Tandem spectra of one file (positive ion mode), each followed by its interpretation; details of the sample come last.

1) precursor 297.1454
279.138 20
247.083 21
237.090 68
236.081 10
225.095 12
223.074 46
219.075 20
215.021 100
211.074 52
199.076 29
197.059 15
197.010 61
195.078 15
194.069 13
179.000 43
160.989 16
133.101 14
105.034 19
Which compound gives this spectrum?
Likely formula C19H20O3 ([M+H]+, ion C19H21O3+). Much of the strong signal is not assigned to this ion. Retention time: 226 s.

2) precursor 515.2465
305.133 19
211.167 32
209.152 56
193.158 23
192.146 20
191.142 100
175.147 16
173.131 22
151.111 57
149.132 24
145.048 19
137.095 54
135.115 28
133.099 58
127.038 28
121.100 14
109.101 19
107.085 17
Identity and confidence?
Likely formula C25H38O11 ([M+H]+, ion C25H39O11+). Confidence 0.89. Retention time: 232 s.
Peaks:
  m/z 107.085 C8H11+
  m/z 109.101 C8H13+
  m/z 121.100 C9H13+
  m/z 127.038 C6H7O3+
  m/z 135.115 C10H15+
  m/z 137.095 C9H13O+
  m/z 145.048 C6H9O4+
  m/z 149.132 C11H17+
  m/z 151.111 C10H15O+
  m/z 173.131 C13H17+
  m/z 175.147 C13H19+
  m/z 191.142 C13H19O+
  m/z 193.158 C13H21O+
  m/z 209.152 C13H21O2+
  m/z 211.167 C13H23O2+
Structure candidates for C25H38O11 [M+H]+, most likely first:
  0.11 CC1=CC(=O)CC(C)(C)C1C=CC(C)OC1OC(CO)C(O)C(OC(=O)CC(C)(O)CC(=O)O)C1O (in silico)
  0.03 CC1=CC(=O)CC(C)(C)C1C=CC(C)OC1OC(COC(=O)CC(C)(O)CC(=O)O)C(O)C(O)C1O (in silico)
  0.86 something else

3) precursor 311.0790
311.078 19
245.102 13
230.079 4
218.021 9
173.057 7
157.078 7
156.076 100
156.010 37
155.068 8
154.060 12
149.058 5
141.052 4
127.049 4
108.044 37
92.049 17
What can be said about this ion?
Likely Sulfadimethoxine, COc1cc(NS(=O)(=O)c2ccc(N)cc2)nc(OC)n1 (C12H14N4O4S, [M+H]+). Likely class: Benzene and substituted derivatives. This scan alone may not settle the call. Confidence 0.72. Retention time: 232 s.
Peaks:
  m/z 92.049 C6H6N+
  m/z 108.044 C6H6NO+
  m/z 127.049 C5H7N2O2+
  m/z 154.060 C6H8N3O2+
  m/z 156.076 C6H10N3O2+
  m/z 173.057 C6H9N2O4+
  m/z 245.102 C12H13N4O2+ (H2O2S lost)
  m/z 311.078 C12H15N4O4S+ (precursor)
Structure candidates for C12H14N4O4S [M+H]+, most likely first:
  0.72 Sulfadimethoxine, COc1cc(NS(=O)(=O)c2ccc(N)cc2)nc(OC)n1
  0.08 sulphamoprine, COc1cc(OC)nc(NS(=O)(=O)c2ccc(N)cc2)n1
  0.05 Sulfadoxine, COc1ncnc(NS(=O)(=O)c2ccc(N)cc2)c1OC
  0.15 something else

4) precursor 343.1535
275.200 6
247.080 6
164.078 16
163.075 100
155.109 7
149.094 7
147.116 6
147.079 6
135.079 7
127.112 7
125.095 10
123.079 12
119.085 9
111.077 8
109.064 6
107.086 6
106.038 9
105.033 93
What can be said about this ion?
Tentatively Di(propylene glycol) dibenzoate, CC(COCC(C)OC(=O)c1ccccc1)OC(=O)c1ccccc1 or a related isomer (C20H22O5, [M+H]+). Likely class: Benzene and substituted derivatives. Confidence 0.58. Retention time: 256 s.
Peaks:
  m/z 105.033 C7H5O+
  m/z 107.086 C8H11+
  m/z 109.064 C7H9O+
  m/z 119.085 C9H11+
  m/z 123.079 C8H11O+
  m/z 125.095 C8H13O+
  m/z 127.112 C8H15O+
  m/z 135.079 C9H11O+
  m/z 147.079 C10H11O+
  m/z 147.116 C11H15+
  m/z 163.075 C10H11O2+
Structure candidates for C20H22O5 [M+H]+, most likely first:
  0.42 Di(propylene glycol) dibenzoate, CC(COCC(C)OC(=O)c1ccccc1)OC(=O)c1ccccc1
  0.24 2-(2-benzoyloxypropoxy)propyl benzoate, CC(COC(=O)c1ccccc1)OCC(C)OC(=O)c1ccccc1
  0.13 3-(3-benzoyloxypropoxy)propyl benzoate, O=C(OCCCOCCCOC(=O)c1ccccc1)c1ccccc1
  0.04 3-(2-benzoyloxypropoxy)propyl benzoate, CC(COCCCOC(=O)c1ccccc1)OC(=O)c1ccccc1
  0.17 something else

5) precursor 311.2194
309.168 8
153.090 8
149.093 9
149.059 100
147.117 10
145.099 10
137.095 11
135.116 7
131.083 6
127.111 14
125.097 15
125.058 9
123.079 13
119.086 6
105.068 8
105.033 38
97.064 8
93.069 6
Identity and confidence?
Best ion formula, uncertain: C18H31O4+. Confidence 0.52. Retention time: 263 s.
Peaks:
  m/z 93.069 C7H9+
  m/z 97.064 C6H9O+
  m/z 105.033 C7H5O+
  m/z 119.086 C9H11+
  m/z 123.079 C8H11O+
  m/z 125.097 C8H13O+
  m/z 127.111 C8H15O+
  m/z 135.116 C10H15+
  m/z 137.095 C9H13O+
  m/z 147.117 C11H15+
  m/z 149.059 C9H9O2+
  m/z 153.090 C9H13O2+

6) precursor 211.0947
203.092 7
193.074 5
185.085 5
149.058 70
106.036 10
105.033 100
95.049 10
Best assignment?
Tentatively 2-(2-Hydroxyethoxy)ethyl benzoate, O=C(OCCOCCO)c1ccccc1 (C11H14O4, [M+H]+). Likely class: Benzene and substituted derivatives. This scan alone may not settle the call. Confidence 0.64. Retention time: 251 s.
Peaks:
  m/z 95.049 C6H7O+
  m/z 105.033 C7H5O+
Structure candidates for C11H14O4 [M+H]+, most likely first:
  0.64 2-(2-Hydroxyethoxy)ethyl benzoate, O=C(OCCOCCO)c1ccccc1
  0.36 something else

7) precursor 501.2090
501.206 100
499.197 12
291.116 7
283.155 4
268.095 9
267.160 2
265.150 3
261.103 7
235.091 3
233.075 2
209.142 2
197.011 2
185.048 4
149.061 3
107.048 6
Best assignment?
Best ion formula, uncertain: C25H34NaO9+. This scan alone may not settle the call. Retention time: 220 s.

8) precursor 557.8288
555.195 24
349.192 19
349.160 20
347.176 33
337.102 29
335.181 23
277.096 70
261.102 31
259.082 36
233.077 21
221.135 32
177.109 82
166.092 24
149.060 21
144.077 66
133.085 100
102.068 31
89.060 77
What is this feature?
Small ions: 89.060 C4H9O2+. Retention time: 241 s.

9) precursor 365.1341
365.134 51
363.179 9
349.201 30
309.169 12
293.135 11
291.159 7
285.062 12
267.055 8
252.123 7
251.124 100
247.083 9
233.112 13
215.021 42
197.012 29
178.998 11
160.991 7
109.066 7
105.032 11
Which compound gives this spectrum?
Best ion formula, uncertain: C20H22NaO5+. This scan alone may not settle the call. Retention time: 230 s.

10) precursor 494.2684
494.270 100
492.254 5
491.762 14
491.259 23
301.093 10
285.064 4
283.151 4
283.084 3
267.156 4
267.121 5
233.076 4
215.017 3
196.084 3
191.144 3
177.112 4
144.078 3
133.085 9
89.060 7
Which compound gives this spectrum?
Best ion formula, uncertain: C24H41NNaO8+. Another ion of the same compound would help confirm this. Confidence 0.51. Retention time: 233 s.
Peaks:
  m/z 89.060 C4H9O2+
  m/z 133.085 C6H13O3+
  m/z 144.078 C8H11NNa+
  m/z 177.112 C8H17O4+
  m/z 191.144 C13H19O+
  m/z 196.084 C6H14NO6+
  m/z 233.076 C11H14NaO4+
  m/z 267.156 C13H24NaO4+
  m/z 283.084 C13H15O7+
  m/z 285.064 C12H13O8+
  m/z 494.270 C24H41NNaO8+ (precursor)

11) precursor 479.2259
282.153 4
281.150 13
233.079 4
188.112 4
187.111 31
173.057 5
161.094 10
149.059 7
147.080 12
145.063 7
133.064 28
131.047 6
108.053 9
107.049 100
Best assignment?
Tentatively OCC1OC(OC(CCc2ccc(O)cc2)CC(O)CCc2ccc(O)cc2)C(O)C(O)C1O or a related isomer (C25H34O9, [M+H]+). Confidence 0.51. Retention time: 217 s.
Peaks:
  m/z 107.049 C7H7O+
  m/z 133.064 C9H9O+
  m/z 147.080 C10H11O+
  m/z 149.059 C9H9O2+
  m/z 161.094 C11H13O+
  m/z 187.111 C13H15O+
  m/z 233.079 C13H13O4+
Structure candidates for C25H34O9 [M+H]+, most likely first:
  0.24 OCC1OC(OC(CCc2ccc(O)cc2)CC(O)CCc2ccc(O)cc2)C(O)C(O)C1O
  0.76 something else

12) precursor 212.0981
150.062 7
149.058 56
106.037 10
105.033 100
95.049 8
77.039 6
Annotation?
Tentatively 2-(2-Hydroxyethoxy)ethyl benzoate, O=C(OCCOCCO)c1ccccc1 (C11H14O4, [M+H]+). Likely class: Benzene and substituted derivatives. The selected precursor is its M+1 isotope peak. Confidence 0.64. Retention time: 223 s.

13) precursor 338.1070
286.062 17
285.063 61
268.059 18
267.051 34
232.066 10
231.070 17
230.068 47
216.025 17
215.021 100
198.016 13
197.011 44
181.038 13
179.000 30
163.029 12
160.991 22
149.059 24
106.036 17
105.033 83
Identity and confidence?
Best ion formula, uncertain: C18H18NaO5+. The selected precursor is its M+1 isotope peak. Retention time: 226 s.

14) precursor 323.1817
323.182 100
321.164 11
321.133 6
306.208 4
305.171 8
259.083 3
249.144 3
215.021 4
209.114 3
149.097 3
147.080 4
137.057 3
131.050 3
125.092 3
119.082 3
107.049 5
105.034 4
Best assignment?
Likely formula C16H28O5 ([M+Na]+, ion C16H28NaO5+). This scan alone may not settle the call. Confidence 0.89. Retention time: 245 s.
Peaks:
  m/z 105.034 C7H5O+
  m/z 107.049 C7H7O+
  m/z 125.092 C6H14NaO+
  m/z 131.050 C9H7O+
  m/z 137.057 C6H10NaO2+
  m/z 149.097 C10H13O+
  m/z 209.114 C10H18NaO3+
  m/z 249.144 C13H22NaO3+ (C3H6O2 lost)
  m/z 305.171 C16H26NaO4+ (H2O lost)
  m/z 323.182 C16H28NaO5+ (precursor)

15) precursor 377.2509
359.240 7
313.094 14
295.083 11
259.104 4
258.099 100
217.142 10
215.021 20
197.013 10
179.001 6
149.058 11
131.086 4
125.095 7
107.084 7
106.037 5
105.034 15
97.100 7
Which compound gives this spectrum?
Best ion formula, uncertain: C19H37O7+. This scan alone may not settle the call. Much of the strong signal is not assigned to this ion. Retention time: 270 s.

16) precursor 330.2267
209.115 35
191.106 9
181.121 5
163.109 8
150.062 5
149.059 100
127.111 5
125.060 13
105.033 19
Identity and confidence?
Likely formula C17H28O5 ([M+NH4]+, ion C17H32NO5+). This scan alone may not settle the call. Confidence 0.76. Retention time: 260 s.
Peaks:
  m/z 105.033 C7H5O+
  m/z 125.060 C7H9O2+
  m/z 127.111 C8H15O+
  m/z 149.059 C9H9O2+
  m/z 181.121 C11H17O2+

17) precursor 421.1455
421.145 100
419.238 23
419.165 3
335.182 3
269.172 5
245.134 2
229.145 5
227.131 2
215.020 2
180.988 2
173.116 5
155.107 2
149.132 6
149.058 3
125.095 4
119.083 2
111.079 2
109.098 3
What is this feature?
Best ion formula, uncertain: C19H26NaO9+. This scan alone may not settle the call. Retention time: 269 s.

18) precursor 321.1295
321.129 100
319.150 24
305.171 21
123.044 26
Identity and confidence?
Composition C15H22NaO6+; not identified further. This scan alone may not settle the call. Retention time: 244 s.

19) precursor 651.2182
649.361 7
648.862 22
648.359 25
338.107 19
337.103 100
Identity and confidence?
Best ion formula, uncertain: C36H36NaO10+. Confidence 0.87. Retention time: 247 s.

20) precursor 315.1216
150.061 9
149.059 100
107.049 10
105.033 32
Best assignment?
Likely Diethylene glycol dibenzoate, O=C(OCCOCCOC(=O)c1ccccc1)c1ccccc1 (C18H18O5, [M+H]+). This scan alone may not settle the call. Confidence 0.79. Retention time: 237 s.
Peaks:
  m/z 105.033 C7H5O+ benzoyl
  m/z 107.049 C7H7O+
  m/z 149.059 C9H9O2+
Structure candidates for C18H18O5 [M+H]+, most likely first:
  0.79 Diethylene glycol dibenzoate, O=C(OCCOCCOC(=O)c1ccccc1)c1ccccc1
  0.21 something else

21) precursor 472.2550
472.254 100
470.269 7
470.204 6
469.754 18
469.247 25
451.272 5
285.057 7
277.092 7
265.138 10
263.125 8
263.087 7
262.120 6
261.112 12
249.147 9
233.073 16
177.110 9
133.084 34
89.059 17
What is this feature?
Small ions: 89.059 C4H9O2+. Retention time: 231 s.

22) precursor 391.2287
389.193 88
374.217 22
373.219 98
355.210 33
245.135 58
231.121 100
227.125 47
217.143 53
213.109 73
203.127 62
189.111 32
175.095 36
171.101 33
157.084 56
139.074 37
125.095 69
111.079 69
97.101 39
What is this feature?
Best ion formula, uncertain: C19H35O8+. Retention time: 265 s.
Peaks:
  m/z 97.101 C7H13+
  m/z 111.079 C7H11O+
  m/z 125.095 C8H13O+
  m/z 139.074 C8H11O2+
  m/z 157.084 C8H13O3+
  m/z 171.101 C9H15O3+
  m/z 175.095 C8H15O4+
  m/z 189.111 C9H17O4+
  m/z 203.127 C10H19O4+
  m/z 217.143 C11H21O4+
  m/z 231.121 C11H19O5+
  m/z 355.210 C19H31O6+ (2 H2O lost)
  m/z 373.219 C19H33O7+ (H2O lost)

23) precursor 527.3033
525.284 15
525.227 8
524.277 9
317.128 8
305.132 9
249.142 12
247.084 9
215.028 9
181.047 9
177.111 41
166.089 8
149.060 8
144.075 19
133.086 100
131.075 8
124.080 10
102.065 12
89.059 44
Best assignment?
Best ion formula, uncertain: C24H47O12+. This scan alone may not settle the call. Confidence 0.78. Retention time: 237 s.
Peaks:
  m/z 89.059 C4H9O2+
  m/z 133.086 C6H13O3+
  m/z 149.060 C9H9O2+
  m/z 177.111 C8H17O4+
  m/z 247.084 C10H15O7+
Structure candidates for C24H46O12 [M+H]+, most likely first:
  0.07 C#COCCOCCOCCOCCOCCOCCOCCOCCOCCOCCOCCO
  0.04 C=C(C)C(=O)OCCOCCOCCOCCOCCOCCOCCOCCOCCOCCO
  0.89 something else

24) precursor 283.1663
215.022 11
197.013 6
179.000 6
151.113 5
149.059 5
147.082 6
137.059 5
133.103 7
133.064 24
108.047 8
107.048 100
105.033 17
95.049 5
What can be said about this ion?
Best ion formula, uncertain: C19H23O2+. This scan alone may not settle the call. Confidence 0.65. Retention time: 245 s.
Peaks:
  m/z 95.049 C6H7O+
  m/z 105.033 C7H5O+
  m/z 107.048 C7H7O+
  m/z 133.064 C9H9O+
  m/z 133.103 C10H13+
  m/z 137.059 C8H9O2+
  m/z 147.082 C10H11O+
  m/z 149.059 C9H9O2+
  m/z 151.113 C10H15O+

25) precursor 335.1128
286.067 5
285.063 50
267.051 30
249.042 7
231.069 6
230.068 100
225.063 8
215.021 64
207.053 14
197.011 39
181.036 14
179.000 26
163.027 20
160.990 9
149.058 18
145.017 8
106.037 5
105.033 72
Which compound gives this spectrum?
Reads as metal adduct ion. Confidence 0.52. Retention time: 224 s.

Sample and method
Organism or sample type: Homo sapiens
Instrument: maXis
Preparation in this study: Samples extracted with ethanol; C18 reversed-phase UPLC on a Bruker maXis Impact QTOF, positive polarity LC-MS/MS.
Material: skin swab
Method: C18 RP-UPLC maXis Impact positive mode
Clinical group: healthy late preterm infant
Accession: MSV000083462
